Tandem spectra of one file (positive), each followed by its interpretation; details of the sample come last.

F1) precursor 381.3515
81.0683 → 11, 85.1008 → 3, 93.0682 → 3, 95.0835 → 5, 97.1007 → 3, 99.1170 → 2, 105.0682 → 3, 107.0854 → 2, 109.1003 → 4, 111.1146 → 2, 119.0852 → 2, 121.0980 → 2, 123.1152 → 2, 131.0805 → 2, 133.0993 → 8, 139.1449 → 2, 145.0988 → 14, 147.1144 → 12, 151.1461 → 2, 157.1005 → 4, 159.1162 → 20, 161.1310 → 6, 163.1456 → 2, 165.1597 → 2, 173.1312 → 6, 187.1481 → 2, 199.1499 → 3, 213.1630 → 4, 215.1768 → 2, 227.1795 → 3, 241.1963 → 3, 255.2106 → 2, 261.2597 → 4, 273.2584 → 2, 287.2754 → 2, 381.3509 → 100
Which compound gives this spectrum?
Ion formula probably C28H45+. This scan alone may not settle the call. It comes off at 8.1 min.

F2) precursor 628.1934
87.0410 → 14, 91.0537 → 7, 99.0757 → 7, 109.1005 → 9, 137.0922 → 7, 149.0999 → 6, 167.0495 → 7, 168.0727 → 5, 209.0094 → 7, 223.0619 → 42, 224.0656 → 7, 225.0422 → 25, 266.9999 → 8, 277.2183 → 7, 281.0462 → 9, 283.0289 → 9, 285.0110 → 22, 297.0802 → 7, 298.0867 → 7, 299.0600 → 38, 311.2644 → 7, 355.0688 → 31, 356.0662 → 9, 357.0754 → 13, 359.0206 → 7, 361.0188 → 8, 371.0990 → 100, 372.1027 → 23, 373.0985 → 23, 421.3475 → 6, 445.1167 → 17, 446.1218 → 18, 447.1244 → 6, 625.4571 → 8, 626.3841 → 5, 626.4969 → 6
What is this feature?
Reads as siloxane background ion. Confidence 0.95. It comes off at 8.1 min.

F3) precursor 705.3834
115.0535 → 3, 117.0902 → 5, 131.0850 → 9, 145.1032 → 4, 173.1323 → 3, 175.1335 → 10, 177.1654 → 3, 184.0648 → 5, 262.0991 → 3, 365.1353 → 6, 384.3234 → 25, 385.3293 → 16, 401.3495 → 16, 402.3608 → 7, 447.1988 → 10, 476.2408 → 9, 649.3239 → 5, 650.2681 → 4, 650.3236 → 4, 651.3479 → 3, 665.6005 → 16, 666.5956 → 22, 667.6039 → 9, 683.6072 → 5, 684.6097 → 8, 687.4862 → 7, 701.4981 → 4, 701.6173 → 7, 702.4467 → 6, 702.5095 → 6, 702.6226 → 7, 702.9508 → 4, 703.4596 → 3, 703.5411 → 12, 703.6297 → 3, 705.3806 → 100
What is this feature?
Ion formula probably C36H58NaO12+. This scan alone may not settle the call. It comes off at 8.1 min.

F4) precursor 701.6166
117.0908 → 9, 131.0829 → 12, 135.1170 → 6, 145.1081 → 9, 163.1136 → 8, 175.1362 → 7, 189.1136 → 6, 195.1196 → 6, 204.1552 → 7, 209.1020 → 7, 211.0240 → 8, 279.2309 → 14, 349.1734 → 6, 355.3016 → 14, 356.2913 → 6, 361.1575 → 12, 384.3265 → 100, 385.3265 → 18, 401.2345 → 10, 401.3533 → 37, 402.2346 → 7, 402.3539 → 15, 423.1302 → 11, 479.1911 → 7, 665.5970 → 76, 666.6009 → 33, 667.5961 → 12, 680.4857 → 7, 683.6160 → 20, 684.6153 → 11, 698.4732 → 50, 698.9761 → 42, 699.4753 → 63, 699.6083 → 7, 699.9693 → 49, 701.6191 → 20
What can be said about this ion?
Ion formula probably C44H81N2O4+. It comes off at 8.2 min.

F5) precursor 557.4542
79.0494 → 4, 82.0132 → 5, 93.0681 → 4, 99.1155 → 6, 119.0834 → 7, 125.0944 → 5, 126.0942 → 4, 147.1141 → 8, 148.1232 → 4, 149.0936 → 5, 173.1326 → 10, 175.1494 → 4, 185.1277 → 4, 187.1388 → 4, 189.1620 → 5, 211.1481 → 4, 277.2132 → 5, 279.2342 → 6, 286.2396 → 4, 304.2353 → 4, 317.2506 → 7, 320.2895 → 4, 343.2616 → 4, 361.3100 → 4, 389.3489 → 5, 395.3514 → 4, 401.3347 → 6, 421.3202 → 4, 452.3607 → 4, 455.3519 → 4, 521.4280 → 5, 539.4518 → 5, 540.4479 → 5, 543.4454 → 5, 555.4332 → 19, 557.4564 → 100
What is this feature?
Ion formula probably C36H61O4+. This scan alone may not settle the call. It comes off at 8.2 min.

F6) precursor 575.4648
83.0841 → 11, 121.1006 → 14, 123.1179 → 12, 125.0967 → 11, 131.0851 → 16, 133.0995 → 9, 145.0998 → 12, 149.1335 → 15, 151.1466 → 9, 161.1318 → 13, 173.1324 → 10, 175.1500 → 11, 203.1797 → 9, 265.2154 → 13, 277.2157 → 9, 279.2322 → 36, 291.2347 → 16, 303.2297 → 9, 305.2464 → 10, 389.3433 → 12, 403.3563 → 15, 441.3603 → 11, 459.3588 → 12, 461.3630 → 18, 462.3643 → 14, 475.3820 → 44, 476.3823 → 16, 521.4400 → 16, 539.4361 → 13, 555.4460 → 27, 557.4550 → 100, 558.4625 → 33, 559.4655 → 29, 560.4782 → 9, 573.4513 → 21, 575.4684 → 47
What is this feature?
Ion formula probably C36H63O5+. This scan alone may not settle the call. It comes off at 8.2 min.

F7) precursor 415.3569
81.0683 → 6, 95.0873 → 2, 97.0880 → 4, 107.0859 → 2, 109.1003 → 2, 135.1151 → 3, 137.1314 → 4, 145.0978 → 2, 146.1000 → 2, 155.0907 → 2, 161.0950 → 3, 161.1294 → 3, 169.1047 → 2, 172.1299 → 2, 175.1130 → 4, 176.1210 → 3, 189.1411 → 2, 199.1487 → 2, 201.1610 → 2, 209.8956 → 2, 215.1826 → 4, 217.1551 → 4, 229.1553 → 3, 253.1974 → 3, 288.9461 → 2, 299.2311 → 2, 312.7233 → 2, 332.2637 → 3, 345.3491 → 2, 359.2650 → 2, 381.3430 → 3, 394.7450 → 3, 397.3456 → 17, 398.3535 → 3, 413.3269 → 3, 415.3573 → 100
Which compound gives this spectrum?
Composition C28H47O2+; not identified further. It comes off at 8.3 min.

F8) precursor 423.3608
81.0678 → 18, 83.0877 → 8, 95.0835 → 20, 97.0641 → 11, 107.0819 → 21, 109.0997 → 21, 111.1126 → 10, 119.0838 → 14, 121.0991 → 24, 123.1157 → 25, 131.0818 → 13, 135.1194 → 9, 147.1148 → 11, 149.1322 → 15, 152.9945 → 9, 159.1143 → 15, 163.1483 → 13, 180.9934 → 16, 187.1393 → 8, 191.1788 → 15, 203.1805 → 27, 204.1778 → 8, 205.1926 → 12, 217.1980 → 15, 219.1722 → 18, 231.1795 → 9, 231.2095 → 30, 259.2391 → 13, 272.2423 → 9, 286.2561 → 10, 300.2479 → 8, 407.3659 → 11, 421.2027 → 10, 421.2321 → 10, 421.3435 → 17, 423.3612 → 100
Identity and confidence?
Ion formula probably C30H47O+. It comes off at 8.3 min.

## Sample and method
Source: Homo sapiens
MS platform: maXis
Material: feces
Dataset: Danone fermentation study
Repository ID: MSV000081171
